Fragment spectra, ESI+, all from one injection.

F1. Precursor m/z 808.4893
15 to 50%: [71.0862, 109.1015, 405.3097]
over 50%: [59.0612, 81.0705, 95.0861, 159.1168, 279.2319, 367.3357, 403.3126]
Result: Small ions: 159.1168 C12H15+, 109.1015 C8H13+, 95.0861 C7H11+, 81.0705 C6H9+, 71.0862 C5H11+, 59.0612 C2H7N2+. Eluted at 755 s.

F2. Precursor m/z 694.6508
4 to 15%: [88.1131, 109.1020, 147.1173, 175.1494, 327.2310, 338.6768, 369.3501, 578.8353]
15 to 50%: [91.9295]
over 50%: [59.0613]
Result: Composition C47H84NO2+; not identified further. Some main peaks are unassigned, so the spectrum may be mixed. Eluted at 858 s.

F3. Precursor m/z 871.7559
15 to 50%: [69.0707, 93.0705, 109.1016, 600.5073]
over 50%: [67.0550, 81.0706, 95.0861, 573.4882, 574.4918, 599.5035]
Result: Composition C55H100NO6+; not identified further. Class: Glycerolipids. The selected precursor is its M+1 isotope peak. Confidence 0.93. Eluted at 748 s.

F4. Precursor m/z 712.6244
4 to 15%: [59.0611, 123.1172 [C9H15+], 370.3561]
15 to 50%: [81.0708 [C6H9+], 95.0861 [C7H11+], 109.1015 [C8H13+], 135.1170 [C10H15+], 147.1169 [C11H15+], 161.1323 [C12H17+]]
over 50%: [369.3512 [C27H45+]]
Result: [M+NH4]+ of C46H78O4; a weak lead is CCCCCCCCC=CCCCCCCCC(=O)OC(=O)OC1CCC2(C)C(=CCC3C2CCC2(C)C(C(C)CCCC(C)C)CCC32)C1 or something close to it. Class: Steroids and steroid derivatives. Confidence 0.52. Eluted at 855 s.

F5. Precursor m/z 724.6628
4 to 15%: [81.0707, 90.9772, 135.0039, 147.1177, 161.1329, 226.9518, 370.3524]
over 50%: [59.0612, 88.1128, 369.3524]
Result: Small ions: 161.1329 C12H17+, 147.1177 C11H15+, 88.1128 C5H14N+, 81.0707 C6H9+, 59.0612 C2H7N2+. Eluted at 992 s.

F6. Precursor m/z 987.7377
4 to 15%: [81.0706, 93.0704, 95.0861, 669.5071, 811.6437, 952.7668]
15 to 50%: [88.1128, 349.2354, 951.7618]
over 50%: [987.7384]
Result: Neutral losses: HCl to 951.7618. Small ions: 95.0861 C7H11+, 93.0704 C7H9+, 88.1128 C5H14N+, 81.0706 C6H9+. Eluted at 727 s.

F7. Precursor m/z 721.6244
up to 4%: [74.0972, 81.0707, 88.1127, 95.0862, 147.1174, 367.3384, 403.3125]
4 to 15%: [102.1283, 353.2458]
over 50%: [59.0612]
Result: Small ions: 102.1283 C6H16N+, 59.0612 C2H7N2+. Eluted at 788 s.

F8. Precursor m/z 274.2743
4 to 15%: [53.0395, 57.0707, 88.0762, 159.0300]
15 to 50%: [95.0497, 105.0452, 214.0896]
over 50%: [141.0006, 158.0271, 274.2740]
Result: Composition C16H36NO2+; not identified further. Some main peaks are unassigned, so the spectrum may be mixed. Eluted at 1010 s.

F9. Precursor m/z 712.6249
4 to 15%: [59.0611, 69.0705 [C5H9+]]
15 to 50%: [81.0705 [C6H9+], 95.0859 [C7H11+], 109.1018 [C8H13+], 135.1172 [C10H15+], 147.1171 [C11H15+], 161.1326 [C12H17+], 370.3542]
over 50%: [369.3516 [C27H45+]]
Result: [M+NH4]+ of C46H78O4; a weak lead is CCCCCCCCC=CCCCCCCCC(=O)OC(=O)OC1CCC2(C)C(=CCC3C2CCC2(C)C(C(C)CCCC(C)C)CCC32)C1 or something close to it. Class: Steroids and steroid derivatives. Confidence 0.52. Eluted at 911 s.

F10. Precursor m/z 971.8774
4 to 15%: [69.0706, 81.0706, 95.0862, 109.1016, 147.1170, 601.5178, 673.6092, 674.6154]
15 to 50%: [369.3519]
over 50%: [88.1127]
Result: Composition C62H116NO6+; not identified further. Class: Glycerolipids. The selected precursor is its M+1 isotope peak. Confidence 0.94. Eluted at 814 s.

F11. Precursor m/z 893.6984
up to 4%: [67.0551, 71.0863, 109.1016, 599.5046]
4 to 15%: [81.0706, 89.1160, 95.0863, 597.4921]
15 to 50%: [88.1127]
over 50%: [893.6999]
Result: Small ions: 95.0863 C7H11+, 88.1127 C5H14N+, 81.0706 C6H9+, 71.0863 C5H11+, 67.0551 C5H7+. Eluted at 765 s.

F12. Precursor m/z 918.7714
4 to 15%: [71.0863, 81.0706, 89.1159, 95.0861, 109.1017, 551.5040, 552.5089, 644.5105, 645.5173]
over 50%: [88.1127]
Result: Small ions: 109.1017 C8H13+, 95.0861 C7H11+, 88.1127 C5H14N+, 81.0706 C6H9+, 71.0863 C5H11+. Eluted at 764 s.

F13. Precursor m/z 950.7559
15 to 50%: [67.0550 [C5H7+], 69.0706 [C5H9+], 79.0550 [C6H7+], 81.0706 [C6H9+], 83.0862 [C6H11+], 95.0861 [C7H11+], 109.1016 [C8H13+], 603.5345 [C39H71O4+], 615.4978]
over 50%: [102.1283 [C6H16N+]]
Result: Best ion formula, uncertain: C63H100NO5+. Another ion of the same compound would help confirm this. Confidence 0.70. Eluted at 729 s.

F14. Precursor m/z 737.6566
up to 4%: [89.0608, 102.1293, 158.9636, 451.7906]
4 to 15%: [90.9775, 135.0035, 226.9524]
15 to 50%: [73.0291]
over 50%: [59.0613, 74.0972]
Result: Small ions: 74.0972 C4H12N+, 73.0291 C3H5O2+, 59.0613 C2H7N2+. Eluted at 999 s.

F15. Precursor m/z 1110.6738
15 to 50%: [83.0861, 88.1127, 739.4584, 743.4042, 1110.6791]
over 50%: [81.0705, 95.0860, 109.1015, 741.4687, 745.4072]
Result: Small ions: 109.1015 C8H13+, 95.0860 C7H11+, 88.1127 C5H14N+, 83.0861 C6H11+, 81.0705 C6H9+. Eluted at 738 s.

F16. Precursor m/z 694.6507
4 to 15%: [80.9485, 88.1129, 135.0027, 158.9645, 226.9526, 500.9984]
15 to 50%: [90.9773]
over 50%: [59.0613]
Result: Small ions: 88.1129 C5H14N+, 59.0613 C2H7N2+. Eluted at 990 s.

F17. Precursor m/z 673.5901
15 to 50%: [81.0705 [C6H9+], 95.0860 [C7H11+], 107.0859 [C8H11+], 109.1016 [C8H13+], 135.1169 [C10H15+], 147.1169 [C11H15+], 149.1325 [C11H17+], 161.1325 [C12H17+], 370.3549]
over 50%: [369.3515 [C27H45+]]
Result: Probably CE 20:4, C47H76O2, as [M+H]+. Confidence 0.83. Eluted at 714 s.

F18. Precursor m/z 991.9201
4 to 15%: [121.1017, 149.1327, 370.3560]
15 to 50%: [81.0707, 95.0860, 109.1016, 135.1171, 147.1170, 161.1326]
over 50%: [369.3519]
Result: Small ions: 161.1326 C12H17+, 149.1327 C11H17+, 147.1170 C11H15+, 135.1171 C10H15+, 121.1017 C9H13+, 109.1016 C8H13+, 95.0860 C7H11+, 81.0707 C6H9+. Eluted at 791 s.

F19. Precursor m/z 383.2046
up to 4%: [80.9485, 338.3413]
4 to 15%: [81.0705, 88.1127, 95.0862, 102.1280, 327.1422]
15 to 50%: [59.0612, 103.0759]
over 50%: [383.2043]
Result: Best ion formula, uncertain: C18H32NaO7+. Eluted at 860 s.

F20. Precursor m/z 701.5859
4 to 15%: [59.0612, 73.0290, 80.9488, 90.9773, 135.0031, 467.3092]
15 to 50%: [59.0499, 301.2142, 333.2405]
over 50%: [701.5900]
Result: Small ions: 73.0290 C3H5O2+, 59.0612 C2H7N2+, 59.0499 C3H7O+. Eluted at 952 s.

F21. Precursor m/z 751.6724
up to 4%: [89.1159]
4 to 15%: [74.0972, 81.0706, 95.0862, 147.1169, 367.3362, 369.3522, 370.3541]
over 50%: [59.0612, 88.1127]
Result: Small ions: 88.1127 C5H14N+, 74.0972 C4H12N+, 59.0612 C2H7N2+. Eluted at 759 s.

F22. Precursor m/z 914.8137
4 to 15%: [67.0550 [C5H7+], 71.0863 [C5H11+], 83.0862 [C6H11+], 109.1017 [C8H13+], 603.5353 [C39H71O4+]]
15 to 50%: [81.0705 [C6H9+], 95.0861 [C7H11+], 551.5042 [C35H67O4+], 641.4910]
over 50%: [88.1127]
Result: Best ion formula, uncertain: C58H108NO6+. Confidence 0.53. Eluted at 751 s.

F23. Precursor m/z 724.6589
4 to 15%: [135.1170 [C10H15+], 367.3366 [C27H43+]]
15 to 50%: [59.0612, 81.0705 [C6H9+], 95.0860 [C7H11+], 109.1016 [C8H13+], 147.1168 [C11H15+], 161.1325 [C12H17+], 370.3550]
over 50%: [369.3516 [C27H45+]]
Result: Tentatively the lipid CE 21:2;O (C48H82O3, [M+NH4]+). Confidence 0.80. Eluted at 773 s.

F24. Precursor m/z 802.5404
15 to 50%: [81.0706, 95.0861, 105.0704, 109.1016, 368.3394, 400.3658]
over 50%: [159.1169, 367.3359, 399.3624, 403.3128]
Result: Small ions: 159.1169 C12H15+, 109.1016 C8H13+, 105.0704 C8H9+, 95.0861 C7H11+, 81.0706 C6H9+. Eluted at 766 s.

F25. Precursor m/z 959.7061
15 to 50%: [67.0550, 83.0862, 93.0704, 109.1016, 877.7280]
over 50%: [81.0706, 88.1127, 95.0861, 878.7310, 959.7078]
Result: Small ions: 109.1016 C8H13+, 95.0861 C7H11+, 93.0704 C7H9+, 88.1127 C5H14N+, 83.0862 C6H11+, 81.0706 C6H9+, 67.0550 C5H7+. Eluted at 712 s.

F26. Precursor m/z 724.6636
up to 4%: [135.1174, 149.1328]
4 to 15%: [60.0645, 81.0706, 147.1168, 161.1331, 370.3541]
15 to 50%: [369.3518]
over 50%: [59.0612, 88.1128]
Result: Small ions: 147.1168 C11H15+, 88.1128 C5H14N+, 81.0706 C6H9+, 59.0612 C2H7N2+. Eluted at 858 s.

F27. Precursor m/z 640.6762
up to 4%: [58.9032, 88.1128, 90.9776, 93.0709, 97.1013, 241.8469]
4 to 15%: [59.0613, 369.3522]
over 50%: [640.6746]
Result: Small ions: 97.1013 C7H13+, 93.0709 C7H9+, 88.1128 C5H14N+, 59.0613 C2H7N2+. Eluted at 837 s.

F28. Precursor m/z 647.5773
15 to 50%: [67.0550 [C5H7+], 69.0707 [C5H9+], 107.0862 [C8H11+], 109.1018 [C8H13+], 161.1325 [C12H17+], 279.2330 [C18H31O2+], 369.3504 [C27H45+]]
over 50%: [81.0705 [C6H9+], 95.0860 [C7H11+], 647.5737 [precursor]]
Result: Tentatively the lipid CE 18:3 (C45H74O2, [M+H]+). Confidence 0.56. Eluted at 857 s.

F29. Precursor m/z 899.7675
15 to 50%: [67.0550 [C5H7+], 83.0862 [C6H11+], 93.0705 [C7H9+], 109.1017 [C8H13+]]
over 50%: [71.0863 [C5H11+], 81.0706 [C6H9+], 95.0861 [C7H11+], 277.2163 [C18H29O2+], 615.4982 [C39H67O5+], 617.5141 [C39H69O5+]]
Result: Best ion formula, uncertain: C57H103O7+. Another ion of the same compound would help confirm this. Confidence 0.74. Eluted at 733 s.

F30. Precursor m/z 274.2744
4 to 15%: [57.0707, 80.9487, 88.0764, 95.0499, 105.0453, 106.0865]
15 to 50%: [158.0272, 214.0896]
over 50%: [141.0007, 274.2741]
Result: Composition C16H36NO2+; not identified further. Some main peaks are unassigned, so the spectrum may be mixed. Eluted at 849 s.

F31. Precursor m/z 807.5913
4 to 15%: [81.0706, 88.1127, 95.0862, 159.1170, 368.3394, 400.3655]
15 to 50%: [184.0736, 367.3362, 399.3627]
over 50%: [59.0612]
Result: Small ions: 159.1170 C12H15+, 95.0862 C7H11+, 88.1127 C5H14N+, 81.0706 C6H9+, 59.0612 C2H7N2+. Eluted at 729 s.

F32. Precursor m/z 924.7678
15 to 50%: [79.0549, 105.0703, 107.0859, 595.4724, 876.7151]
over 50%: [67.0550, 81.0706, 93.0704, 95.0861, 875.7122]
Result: Small ions: 107.0859 C8H11+, 105.0703 C8H9+, 95.0861 C7H11+, 93.0704 C7H9+, 81.0706 C6H9+, 79.0549 C6H7+, 67.0550 C5H7+. Eluted at 709 s.

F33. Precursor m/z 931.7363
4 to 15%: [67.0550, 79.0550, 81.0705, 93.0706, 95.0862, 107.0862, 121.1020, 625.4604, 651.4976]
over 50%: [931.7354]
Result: Small ions: 121.1020 C9H13+, 107.0862 C8H11+, 95.0862 C7H11+, 93.0706 C7H9+, 81.0705 C6H9+, 79.0550 C6H7+, 67.0550 C5H7+. Eluted at 725 s.

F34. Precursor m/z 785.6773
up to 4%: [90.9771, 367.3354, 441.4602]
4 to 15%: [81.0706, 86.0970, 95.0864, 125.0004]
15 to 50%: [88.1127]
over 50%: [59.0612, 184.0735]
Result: Small ions: 88.1127 C5H14N+, 86.0970 C5H12N+, 59.0612 C2H7N2+. Eluted at 864 s.

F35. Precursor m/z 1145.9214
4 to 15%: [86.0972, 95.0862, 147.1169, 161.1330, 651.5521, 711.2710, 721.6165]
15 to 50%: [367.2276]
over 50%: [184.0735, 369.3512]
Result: Small ions: 161.1330 C12H17+, 147.1169 C11H15+, 95.0862 C7H11+, 86.0972 C5H12N+. Eluted at 831 s.

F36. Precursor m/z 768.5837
15 to 50%: [69.0706 [C5H9+], 81.0705 [C6H9+], 83.0862 [C6H11+], 95.0861 [C7H11+], 133.1014 [C10H13+], 159.1169 [C12H15+], 368.3394, 385.3464 [C27H45O+], 403.3126]
over 50%: [367.3359 [C27H43+]]
Result: Best ion formula, uncertain: C40H82NO12+. This spectrum alone may not be enough to confirm it. Confidence 0.59. Eluted at 741 s.
Ranked candidates for C40H78O12 [M+NH4]+: CCCCCCCCCCCC(=O)OCCOCCOCCOCCOCCOCCOCCOCCOCCOC(=O)CCCCCCCCC (0.23) | not listed (0.77)

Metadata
Sample origin: Homo sapiens
Preparation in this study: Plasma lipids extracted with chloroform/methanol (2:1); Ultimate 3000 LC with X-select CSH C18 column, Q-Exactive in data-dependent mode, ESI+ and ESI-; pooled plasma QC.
Material: plasma
Extract: chloroform/methanol (2:1)
Project: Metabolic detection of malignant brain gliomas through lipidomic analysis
Tags: Malignant brain gliomas, Lipidomics
